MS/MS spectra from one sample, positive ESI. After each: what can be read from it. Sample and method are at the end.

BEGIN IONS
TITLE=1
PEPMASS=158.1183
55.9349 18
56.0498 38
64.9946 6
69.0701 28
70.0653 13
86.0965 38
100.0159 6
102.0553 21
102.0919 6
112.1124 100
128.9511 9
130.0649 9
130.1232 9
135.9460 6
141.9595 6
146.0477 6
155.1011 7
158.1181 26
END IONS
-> C8H16NO2+; most likely C8H15NO2 as [M+H]+. No structure assigned. Confidence 0.84. Retention time: 5.2 min.
Chance of each structure for C8H15NO2 [M+H]+: 2-(ethenylamino)-4-methylpentanoic acid, C=CNC(CC(C)C)C(=O)O 12% | 2-methyl-4-(2-methylpropyl)-1,3-oxazolidin-5-one, CC(C)CC1NC(C)OC1=O 4% | not listed 84%

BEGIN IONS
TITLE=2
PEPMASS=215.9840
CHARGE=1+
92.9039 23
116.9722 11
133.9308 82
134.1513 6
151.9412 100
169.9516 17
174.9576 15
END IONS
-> Likely inorganic or metal-containing ion. Confidence 0.80. Retention time: 5.6 min.

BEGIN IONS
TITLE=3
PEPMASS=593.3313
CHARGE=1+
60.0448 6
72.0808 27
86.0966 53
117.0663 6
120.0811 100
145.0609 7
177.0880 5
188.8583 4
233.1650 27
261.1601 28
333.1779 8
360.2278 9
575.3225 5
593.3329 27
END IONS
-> Tentative composition C28H45N6O8+. Confidence 0.55. Retention time: 4.8 min.
Chance of each structure for C28H44N6O8 [M+H]+: CCC(C)C(NC(=O)C(N)Cc1ccccc1)C(=O)NC(C(=O)NCC(=O)NC(C)C(=O)NC(CO)C(=O)O)C(C)C (in silico) 7% | CC(C)CC(NC(=O)C(Cc1ccccc1)NC(=O)C(CO)NC(=O)C(N)C(C)C)C(=O)NC(CCC(N)=O)C(=O)O 3% | not listed 90%

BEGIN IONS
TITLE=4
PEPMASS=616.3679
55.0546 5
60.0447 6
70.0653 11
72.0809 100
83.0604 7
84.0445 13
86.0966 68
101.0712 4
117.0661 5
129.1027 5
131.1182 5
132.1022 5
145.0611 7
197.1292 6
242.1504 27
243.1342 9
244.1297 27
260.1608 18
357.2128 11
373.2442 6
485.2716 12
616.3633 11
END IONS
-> Fragments with one fitting formula: 86.0966 C5H12N+, 84.0445 C4H6NO+, 72.0809 C4H10N+. Commonly read as 86.0966 (leucine or isoleucine immonium), though other structures fit. Retention time: 4.4 min.

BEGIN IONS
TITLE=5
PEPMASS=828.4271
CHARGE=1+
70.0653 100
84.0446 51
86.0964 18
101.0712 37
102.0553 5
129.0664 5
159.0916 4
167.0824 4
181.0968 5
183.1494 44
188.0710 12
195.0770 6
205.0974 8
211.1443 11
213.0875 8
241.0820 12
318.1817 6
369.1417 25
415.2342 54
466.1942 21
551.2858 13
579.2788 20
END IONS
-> Fragments with one fitting formula: 101.0712 C4H9N2O+, 84.0446 C4H6NO+, 70.0653 C4H8N+. Commonly read as 84.0446 (glutamate or glutamine fragment), 70.0653 (proline immonium), though other structures fit. Retention time: 4.6 min.

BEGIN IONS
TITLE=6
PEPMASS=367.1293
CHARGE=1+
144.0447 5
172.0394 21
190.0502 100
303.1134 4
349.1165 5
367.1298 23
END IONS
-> Tentative composition C20H19N2O5+. Confidence 0.63. Retention time: 6.1 min.

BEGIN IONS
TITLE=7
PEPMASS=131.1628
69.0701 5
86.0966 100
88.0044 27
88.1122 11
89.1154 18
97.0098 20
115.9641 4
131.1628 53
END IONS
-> Losses from the precursor: C3H6 to 89.1154. Retention time: 5.9 min.

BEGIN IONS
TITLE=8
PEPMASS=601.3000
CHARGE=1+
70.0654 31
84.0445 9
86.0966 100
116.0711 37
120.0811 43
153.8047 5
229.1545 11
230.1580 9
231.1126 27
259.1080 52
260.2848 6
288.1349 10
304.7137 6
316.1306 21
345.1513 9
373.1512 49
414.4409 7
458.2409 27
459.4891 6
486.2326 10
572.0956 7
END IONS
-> Fragments with one fitting formula: 120.0811 C8H10N+, 116.0711 C5H10NO2+, 86.0966 C5H12N+. Commonly read as 120.0811 (phenylalanine immonium), 86.0966 (leucine or isoleucine immonium), though other structures fit. Retention time: 4.8 min.

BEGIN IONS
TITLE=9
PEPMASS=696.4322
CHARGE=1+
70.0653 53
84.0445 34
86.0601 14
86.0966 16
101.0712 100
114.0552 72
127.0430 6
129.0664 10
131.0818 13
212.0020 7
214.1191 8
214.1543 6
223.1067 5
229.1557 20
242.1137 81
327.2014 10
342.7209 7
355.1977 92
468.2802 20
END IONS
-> Tentative composition C33H58N7O9+. Confidence 0.69. Retention time: 5.2 min.

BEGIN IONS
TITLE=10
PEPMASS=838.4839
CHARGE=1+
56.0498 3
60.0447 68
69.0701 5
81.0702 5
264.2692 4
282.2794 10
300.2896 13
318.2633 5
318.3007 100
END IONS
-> Fragments with one fitting formula: 81.0702 C6H9+, 69.0701 C5H9+, 60.0447 C2H6NO+. Retention time: 6.6 min.

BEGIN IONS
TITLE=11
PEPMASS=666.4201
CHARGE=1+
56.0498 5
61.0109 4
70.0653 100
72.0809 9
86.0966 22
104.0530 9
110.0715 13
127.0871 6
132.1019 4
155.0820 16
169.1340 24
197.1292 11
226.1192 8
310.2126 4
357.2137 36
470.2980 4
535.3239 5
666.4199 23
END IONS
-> Tentative composition C32H56N7O8+. Confidence 0.68. Retention time: 4.5 min.
Chance of each structure for C32H55N7O8 [M+H]+: CCC(C)C(NC(=O)C(CCC(N)=O)NC(=O)C1CCCN1C(=O)C(NC(=O)C(NC(=O)C1CCCN1)C(C)C)C(C)CC)C(=O)O (in silico) 11% | not listed 89%

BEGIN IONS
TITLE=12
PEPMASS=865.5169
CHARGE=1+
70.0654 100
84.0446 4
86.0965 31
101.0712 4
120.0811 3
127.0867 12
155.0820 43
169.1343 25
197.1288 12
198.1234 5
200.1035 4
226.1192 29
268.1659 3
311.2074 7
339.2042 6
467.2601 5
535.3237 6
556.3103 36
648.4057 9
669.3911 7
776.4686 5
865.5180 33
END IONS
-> Fragments with one fitting formula: 155.0820 C7H11N2O2+, 86.0965 C5H12N+, 70.0654 C4H8N+. Commonly read as 86.0965 (leucine or isoleucine immonium), 70.0654 (proline immonium), though other structures fit. Retention time: 4.4 min.

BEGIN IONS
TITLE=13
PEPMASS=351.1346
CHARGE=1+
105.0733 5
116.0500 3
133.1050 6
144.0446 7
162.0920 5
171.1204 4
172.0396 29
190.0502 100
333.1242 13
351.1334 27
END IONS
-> C20H19N2O4+; most likely C20H18N2O4 as [M+H]+. No structure assigned. Confidence 0.84. Retention time: 6.5 min.
Chance of each structure for C20H18N2O4 [M+H]+: CC(C)c1ccc(NC(=O)n2cc(C(=O)O)c(=O)c3ccccc32)cc1 5% | O=C(O)CCCc1ccc(NC(=O)c2c[nH]c3ccccc3c2=O)cc1 (in silico) 5% | not listed 90%

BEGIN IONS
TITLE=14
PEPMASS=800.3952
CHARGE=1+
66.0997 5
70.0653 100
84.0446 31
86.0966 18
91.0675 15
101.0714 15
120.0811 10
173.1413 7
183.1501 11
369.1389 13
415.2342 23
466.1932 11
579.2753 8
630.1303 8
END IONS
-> Tentative composition C37H54N9O11+. This ion alone may not settle the call. Confidence 0.80. Retention time: 4.6 min.

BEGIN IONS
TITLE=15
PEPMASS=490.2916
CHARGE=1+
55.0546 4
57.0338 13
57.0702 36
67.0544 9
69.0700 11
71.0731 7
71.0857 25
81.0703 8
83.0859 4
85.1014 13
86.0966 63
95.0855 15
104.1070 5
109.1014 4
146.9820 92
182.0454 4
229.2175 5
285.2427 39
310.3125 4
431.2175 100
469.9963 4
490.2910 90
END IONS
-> A weak lead: LPC 14:0, C22H46NO7P, [M+Na]+. Confidence 0.66. Retention time: 6.8 min.

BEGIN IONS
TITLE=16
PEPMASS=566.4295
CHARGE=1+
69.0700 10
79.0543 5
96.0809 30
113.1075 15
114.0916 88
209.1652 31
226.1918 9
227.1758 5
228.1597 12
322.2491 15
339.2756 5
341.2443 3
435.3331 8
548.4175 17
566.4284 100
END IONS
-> Tentatively O=C1CCCCCNC(=O)CCCCCNC(=O)CCCCCNC(=O)CCCCCNC(=O)CCCCCN1 (C30H55N5O5, [M+H]+). Confidence 0.57. Retention time: 4.4 min.
Chance of each structure for C30H55N5O5 [M+H]+: O=C1CCCCCNC(=O)CCCCCNC(=O)CCCCCNC(=O)CCCCCNC(=O)CCCCCN1 57% | not listed 43%

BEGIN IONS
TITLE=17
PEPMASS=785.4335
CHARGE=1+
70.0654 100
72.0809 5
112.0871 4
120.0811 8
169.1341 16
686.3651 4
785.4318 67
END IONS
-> Fragments with one fitting formula: 169.1341 C9H17N2O+, 120.0811 C8H10N+, 70.0654 C4H8N+. Commonly read as 70.0654 (proline immonium), though other structures fit. Retention time: 4.4 min.

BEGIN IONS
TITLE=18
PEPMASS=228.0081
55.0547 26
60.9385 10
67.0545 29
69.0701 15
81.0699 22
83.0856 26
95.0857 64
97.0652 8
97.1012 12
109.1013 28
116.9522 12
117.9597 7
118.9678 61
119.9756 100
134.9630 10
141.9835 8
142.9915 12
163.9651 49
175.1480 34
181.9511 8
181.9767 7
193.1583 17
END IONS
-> Likely inorganic or metal-containing ion. This scan alone may not settle the call. Confidence 0.78. Retention time: 6.0 min.

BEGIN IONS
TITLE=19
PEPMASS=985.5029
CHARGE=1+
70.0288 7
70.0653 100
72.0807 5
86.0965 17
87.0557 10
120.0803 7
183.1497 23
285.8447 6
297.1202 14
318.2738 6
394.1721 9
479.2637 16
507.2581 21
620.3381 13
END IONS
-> Fragments with one fitting formula: 87.0557 C3H7N2O+, 86.0965 C5H12N+, 70.0653 C4H8N+. Commonly read as 86.0965 (leucine or isoleucine immonium), 70.0653 (proline immonium), though other structures fit. Retention time: 5.2 min.

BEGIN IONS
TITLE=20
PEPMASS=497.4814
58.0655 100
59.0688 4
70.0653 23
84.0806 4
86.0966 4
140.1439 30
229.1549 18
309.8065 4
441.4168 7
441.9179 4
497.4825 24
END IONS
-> Tentative formulas, best first: C34H61N2+, score 0.20. Fragments with one fitting formula: 140.1439 C9H18N+, 70.0653 C4H8N+, 58.0655 C3H8N+. Commonly read as 70.0653 (proline immonium), though other structures fit. Retention time: 4.9 min.

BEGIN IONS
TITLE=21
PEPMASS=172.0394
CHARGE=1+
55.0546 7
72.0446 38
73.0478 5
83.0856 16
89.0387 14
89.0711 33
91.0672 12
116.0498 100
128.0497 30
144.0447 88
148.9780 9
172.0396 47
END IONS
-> Tentative composition C10H6NO2+. Confidence 0.83. Retention time: 6.3 min.
Chance of each structure: 3-Cyanocoumarin, N#Cc1cc2ccccc2oc1=O as [M+H]+ 4% | 3-isocyanochromen-2-one, [C-]#[N+]c1cc2ccccc2oc1=O as [M+H]+ 3% | O=C(O)c1cc2ccccc2[nH]c1=O as [M+H-H2O]+ 3% | not listed 90%

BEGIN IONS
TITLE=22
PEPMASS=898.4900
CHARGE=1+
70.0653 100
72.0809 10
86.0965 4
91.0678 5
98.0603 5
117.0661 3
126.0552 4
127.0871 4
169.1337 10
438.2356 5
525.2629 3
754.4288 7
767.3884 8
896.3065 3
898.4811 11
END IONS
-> C40H68N9O14+; most likely C40H67N9O14 as [M+H]+. No structure assigned. Likely class: Polypeptides. Confidence 0.89. Retention time: 4.5 min.

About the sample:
Species: Homo sapiens
Acquired on: Q Exactive
Sample: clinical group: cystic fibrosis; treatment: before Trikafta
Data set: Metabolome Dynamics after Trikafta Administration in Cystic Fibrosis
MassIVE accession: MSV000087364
